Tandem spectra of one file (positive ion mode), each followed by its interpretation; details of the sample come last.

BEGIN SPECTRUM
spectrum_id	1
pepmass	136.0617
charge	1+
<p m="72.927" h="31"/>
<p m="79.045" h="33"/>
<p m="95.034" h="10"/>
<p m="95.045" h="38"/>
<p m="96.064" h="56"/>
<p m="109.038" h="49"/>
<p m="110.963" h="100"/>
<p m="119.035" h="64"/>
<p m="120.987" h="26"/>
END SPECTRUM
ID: Ion formula probably C5H6N5+. RT 0.5 min.

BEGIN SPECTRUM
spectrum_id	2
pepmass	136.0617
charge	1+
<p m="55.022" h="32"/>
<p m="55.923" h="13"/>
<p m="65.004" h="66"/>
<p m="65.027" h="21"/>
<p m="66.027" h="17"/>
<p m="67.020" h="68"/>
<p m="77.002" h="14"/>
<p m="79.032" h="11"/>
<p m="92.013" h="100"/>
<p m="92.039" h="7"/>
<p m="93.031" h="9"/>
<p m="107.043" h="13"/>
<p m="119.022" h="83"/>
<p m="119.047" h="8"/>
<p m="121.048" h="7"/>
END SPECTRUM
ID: Ion formula probably C5H6N5+. A better scan would help confirm this. Some main peaks are unassigned, so the spectrum may be mixed. RT 0.5 min.

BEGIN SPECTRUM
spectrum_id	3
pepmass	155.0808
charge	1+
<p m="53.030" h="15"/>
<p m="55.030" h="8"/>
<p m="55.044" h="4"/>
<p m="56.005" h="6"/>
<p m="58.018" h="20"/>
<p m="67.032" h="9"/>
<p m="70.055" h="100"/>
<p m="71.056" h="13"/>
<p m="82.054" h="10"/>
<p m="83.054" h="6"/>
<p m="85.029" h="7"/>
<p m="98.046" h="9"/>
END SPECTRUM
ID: Ion formula probably C7H11N2O2+. A better scan would help confirm this. Some main peaks are unassigned, so the spectrum may be mixed. RT 0.5 min.

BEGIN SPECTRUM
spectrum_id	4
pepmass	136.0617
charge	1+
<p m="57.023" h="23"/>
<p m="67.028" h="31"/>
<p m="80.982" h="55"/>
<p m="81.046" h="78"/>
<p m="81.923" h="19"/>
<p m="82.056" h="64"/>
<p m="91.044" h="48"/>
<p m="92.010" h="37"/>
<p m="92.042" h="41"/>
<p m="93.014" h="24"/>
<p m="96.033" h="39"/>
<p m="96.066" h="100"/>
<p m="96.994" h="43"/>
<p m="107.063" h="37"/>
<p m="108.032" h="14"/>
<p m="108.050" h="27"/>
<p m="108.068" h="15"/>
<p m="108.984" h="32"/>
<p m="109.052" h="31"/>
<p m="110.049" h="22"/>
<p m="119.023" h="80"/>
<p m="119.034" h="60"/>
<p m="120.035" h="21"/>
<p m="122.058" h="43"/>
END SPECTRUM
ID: Ion formula probably C5H6N5+. RT 0.5 min.

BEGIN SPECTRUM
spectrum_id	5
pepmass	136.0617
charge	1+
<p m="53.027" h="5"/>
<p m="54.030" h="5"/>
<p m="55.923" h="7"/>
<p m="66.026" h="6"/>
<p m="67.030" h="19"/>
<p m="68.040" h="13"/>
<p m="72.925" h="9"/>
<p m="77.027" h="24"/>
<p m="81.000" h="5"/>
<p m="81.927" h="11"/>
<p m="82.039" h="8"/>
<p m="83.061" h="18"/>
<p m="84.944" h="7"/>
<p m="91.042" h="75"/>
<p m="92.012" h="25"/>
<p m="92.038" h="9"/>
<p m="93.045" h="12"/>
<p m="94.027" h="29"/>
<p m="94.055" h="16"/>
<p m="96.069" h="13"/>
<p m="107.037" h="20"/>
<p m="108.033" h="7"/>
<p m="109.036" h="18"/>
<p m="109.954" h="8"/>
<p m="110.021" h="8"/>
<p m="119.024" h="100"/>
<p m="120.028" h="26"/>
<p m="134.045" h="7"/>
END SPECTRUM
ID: Ion formula probably C5H6N5+. A better scan would help confirm this. RT 0.5 min.

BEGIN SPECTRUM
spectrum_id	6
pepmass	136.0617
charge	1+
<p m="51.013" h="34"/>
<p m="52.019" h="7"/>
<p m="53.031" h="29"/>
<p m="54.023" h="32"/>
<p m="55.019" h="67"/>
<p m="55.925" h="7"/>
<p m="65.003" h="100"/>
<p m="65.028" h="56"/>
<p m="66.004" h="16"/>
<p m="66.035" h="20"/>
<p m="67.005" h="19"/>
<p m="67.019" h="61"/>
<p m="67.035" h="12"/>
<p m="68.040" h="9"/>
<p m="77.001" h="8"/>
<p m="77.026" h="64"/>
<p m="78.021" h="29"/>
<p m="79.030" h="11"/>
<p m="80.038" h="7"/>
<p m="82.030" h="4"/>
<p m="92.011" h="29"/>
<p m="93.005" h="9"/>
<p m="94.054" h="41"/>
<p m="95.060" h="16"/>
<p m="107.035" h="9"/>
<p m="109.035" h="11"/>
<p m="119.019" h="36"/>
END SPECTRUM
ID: Ion formula probably C5H6N5+. A better scan would help confirm this. Some main peaks are unassigned, so the spectrum may be mixed. RT 0.5 min.

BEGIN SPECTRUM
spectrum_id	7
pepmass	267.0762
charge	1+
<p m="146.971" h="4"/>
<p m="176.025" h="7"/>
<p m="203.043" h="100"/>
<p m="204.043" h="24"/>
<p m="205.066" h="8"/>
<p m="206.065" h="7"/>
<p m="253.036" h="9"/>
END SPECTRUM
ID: Ion formula probably C10H16N2NaO3S+. A better scan would help confirm this. RT 0.5 min.
Peaks:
  204.043 C9H11NNaOS+ (CH5NO2 lost)
Ranked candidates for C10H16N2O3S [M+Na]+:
  Cyclo(L-Pro-OMet), C[S+]([O-])CCC1NC(=O)C2CCCN2C1=O 0.26
  not listed 0.74

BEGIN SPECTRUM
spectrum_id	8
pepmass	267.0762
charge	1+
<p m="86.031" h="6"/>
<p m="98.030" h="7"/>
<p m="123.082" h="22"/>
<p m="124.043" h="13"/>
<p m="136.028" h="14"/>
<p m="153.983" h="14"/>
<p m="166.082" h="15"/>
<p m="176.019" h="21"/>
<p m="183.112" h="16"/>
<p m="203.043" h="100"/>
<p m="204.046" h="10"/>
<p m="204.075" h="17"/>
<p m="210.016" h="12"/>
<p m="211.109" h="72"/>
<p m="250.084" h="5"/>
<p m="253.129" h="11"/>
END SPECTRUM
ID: Ion formula probably C10H16N2NaO3S+. A better scan would help confirm this. RT 0.5 min.
Peaks:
  124.043 C3H10NO2S+
  166.082 C7H13NNaO2+
  211.109 C10H15N2O3+ (HNaS lost)
Ranked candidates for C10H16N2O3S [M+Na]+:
  Cyclo(L-Pro-OMet), C[S+]([O-])CCC1NC(=O)C2CCCN2C1=O 0.26
  not listed 0.74

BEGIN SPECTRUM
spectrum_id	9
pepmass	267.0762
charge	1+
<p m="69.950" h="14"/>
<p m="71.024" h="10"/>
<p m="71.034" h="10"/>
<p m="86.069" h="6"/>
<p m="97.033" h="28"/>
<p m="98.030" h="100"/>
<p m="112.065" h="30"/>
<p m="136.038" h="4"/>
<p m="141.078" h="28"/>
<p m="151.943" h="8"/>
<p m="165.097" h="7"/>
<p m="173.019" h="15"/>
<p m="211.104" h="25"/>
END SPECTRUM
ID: Ion formula probably C10H16N2NaO3S+. A better scan would help confirm this. Some main peaks are unassigned, so the spectrum may be mixed. RT 0.5 min.

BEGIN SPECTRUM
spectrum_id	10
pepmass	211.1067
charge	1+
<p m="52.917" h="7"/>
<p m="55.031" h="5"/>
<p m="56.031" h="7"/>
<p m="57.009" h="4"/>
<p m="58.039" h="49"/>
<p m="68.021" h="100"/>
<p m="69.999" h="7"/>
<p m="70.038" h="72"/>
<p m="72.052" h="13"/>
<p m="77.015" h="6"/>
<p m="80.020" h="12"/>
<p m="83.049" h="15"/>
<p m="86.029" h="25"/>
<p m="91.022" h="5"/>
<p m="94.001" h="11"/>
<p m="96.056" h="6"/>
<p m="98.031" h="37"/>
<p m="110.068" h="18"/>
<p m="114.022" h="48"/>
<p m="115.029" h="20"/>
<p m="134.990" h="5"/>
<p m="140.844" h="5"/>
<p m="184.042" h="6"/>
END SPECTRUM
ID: Ion formula C10H15N2O3+; adduct and structure open. A better scan would help confirm this. Some main peaks are unassigned, so the spectrum may be mixed. RT 0.5 min.

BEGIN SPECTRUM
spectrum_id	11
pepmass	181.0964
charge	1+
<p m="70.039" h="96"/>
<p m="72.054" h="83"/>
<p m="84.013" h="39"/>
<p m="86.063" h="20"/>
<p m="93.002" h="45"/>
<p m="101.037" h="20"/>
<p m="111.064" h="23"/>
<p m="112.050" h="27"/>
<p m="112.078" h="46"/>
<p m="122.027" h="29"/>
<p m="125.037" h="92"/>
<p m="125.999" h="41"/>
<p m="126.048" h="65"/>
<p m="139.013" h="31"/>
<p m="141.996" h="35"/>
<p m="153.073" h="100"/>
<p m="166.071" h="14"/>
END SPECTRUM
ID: Ion formula C9H13N2O2+; adduct and structure open. A better scan would help confirm this. RT 0.5 min.

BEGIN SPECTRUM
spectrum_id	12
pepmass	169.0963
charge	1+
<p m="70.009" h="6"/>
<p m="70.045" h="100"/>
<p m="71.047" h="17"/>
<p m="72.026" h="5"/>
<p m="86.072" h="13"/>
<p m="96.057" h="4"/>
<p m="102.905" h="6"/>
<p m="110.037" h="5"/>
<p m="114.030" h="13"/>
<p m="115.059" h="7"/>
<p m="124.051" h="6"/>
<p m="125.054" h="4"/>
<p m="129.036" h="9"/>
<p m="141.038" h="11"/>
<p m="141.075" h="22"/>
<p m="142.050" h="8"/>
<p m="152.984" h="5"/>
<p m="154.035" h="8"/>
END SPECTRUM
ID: Ion formula probably C8H13N2O2+. RT 0.5 min.

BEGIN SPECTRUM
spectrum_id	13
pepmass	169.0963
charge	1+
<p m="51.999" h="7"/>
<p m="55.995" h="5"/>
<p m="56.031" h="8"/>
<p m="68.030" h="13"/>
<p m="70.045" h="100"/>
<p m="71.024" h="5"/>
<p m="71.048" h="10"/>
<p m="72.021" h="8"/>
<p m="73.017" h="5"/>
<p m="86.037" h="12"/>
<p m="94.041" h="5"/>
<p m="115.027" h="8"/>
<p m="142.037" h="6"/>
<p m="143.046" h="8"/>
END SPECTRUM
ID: Ion formula probably C8H13N2O2+. A better scan would help confirm this. Some main peaks are unassigned, so the spectrum may be mixed. RT 0.6 min.

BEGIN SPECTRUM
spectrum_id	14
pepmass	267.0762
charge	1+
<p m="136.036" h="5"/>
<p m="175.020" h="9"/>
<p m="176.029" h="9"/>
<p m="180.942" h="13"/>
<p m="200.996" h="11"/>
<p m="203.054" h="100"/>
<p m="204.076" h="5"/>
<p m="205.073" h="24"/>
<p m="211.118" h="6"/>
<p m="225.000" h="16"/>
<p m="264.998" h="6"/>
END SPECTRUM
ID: Ion formula probably C10H16N2NaO3S+. A better scan would help confirm this. RT 0.6 min.
Peaks:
  136.036 C5H7NNaO2+
  175.020 C10H7OS+ (H9N2NaO2 lost)
  176.029 C7H7NNaO3+ (C3H9NS lost)
Ranked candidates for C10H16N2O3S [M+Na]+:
  Cyclo(L-Pro-OMet), C[S+]([O-])CCC1NC(=O)C2CCCN2C1=O 0.26
  not listed 0.74

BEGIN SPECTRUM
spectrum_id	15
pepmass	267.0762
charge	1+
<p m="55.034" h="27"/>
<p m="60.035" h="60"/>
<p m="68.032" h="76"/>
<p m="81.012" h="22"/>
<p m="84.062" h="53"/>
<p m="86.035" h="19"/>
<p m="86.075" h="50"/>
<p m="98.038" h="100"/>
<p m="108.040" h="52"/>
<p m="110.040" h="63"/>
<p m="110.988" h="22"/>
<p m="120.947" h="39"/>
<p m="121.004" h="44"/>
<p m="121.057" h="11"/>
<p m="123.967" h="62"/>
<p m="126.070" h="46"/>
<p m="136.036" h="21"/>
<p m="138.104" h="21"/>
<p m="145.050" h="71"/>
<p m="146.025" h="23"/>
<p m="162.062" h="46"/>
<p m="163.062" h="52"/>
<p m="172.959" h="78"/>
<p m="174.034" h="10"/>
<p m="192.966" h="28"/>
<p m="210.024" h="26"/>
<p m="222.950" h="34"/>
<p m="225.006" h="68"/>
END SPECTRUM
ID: Ion formula probably C10H16N2NaO3S+. A better scan would help confirm this. Some main peaks are unassigned, so the spectrum may be mixed. RT 0.6 min.

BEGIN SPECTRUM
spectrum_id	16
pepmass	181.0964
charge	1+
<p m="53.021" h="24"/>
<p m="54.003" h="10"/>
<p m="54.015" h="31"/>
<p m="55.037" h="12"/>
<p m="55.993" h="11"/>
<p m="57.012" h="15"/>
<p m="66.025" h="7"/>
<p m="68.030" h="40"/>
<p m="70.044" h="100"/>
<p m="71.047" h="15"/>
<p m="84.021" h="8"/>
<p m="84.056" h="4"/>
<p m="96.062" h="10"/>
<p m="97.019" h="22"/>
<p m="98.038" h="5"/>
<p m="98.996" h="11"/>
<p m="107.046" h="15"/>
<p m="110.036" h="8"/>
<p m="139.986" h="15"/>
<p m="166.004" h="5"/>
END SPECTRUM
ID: Ion formula probably C9H13N2O2+. A better scan would help confirm this. Some main peaks are unassigned, so the spectrum may be mixed. RT 0.6 min.

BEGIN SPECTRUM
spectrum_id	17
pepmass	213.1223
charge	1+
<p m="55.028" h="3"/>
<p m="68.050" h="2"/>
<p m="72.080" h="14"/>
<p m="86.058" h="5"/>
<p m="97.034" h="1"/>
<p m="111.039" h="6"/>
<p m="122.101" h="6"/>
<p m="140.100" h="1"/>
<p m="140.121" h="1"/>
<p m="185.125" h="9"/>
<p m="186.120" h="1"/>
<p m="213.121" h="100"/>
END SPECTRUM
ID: Ion formula probably C10H17N2O3+. RT 0.6 min.

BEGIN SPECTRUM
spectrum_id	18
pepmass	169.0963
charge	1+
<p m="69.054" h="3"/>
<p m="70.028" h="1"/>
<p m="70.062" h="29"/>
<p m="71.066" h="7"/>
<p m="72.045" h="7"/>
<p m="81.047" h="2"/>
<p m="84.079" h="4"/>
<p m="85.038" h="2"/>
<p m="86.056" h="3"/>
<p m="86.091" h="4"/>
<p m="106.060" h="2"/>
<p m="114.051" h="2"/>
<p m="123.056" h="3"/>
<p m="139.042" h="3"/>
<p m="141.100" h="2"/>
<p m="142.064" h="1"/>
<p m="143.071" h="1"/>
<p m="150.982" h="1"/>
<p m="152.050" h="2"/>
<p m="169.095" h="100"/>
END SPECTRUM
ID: Ion formula C8H13N2O2+; adduct and structure open. A better scan would help confirm this. RT 0.6 min.

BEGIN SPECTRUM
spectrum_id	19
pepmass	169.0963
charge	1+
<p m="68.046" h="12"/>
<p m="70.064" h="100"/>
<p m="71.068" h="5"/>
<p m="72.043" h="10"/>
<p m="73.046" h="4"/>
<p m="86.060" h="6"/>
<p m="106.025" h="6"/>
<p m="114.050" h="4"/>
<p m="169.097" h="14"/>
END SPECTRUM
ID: Ion C8H13N2O2+, likely [M+H]+ of C8H12N2O2; structure open. A better scan would help confirm this. RT 0.6 min.
Peaks:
  70.064 C4H8N+ (C4H5NO2 lost)
  72.043 C3H6NO+ (C5H7NO lost)
  86.060 C4H8NO+ (C4H5NO lost)
  169.097 C8H13N2O2+ (precursor)

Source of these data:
Organism: Antarctic bacteria
Instrument: Agilent QTOF
Sample metadata: treatment: sodium nitroprusside (SNP); medium: YEME
Title: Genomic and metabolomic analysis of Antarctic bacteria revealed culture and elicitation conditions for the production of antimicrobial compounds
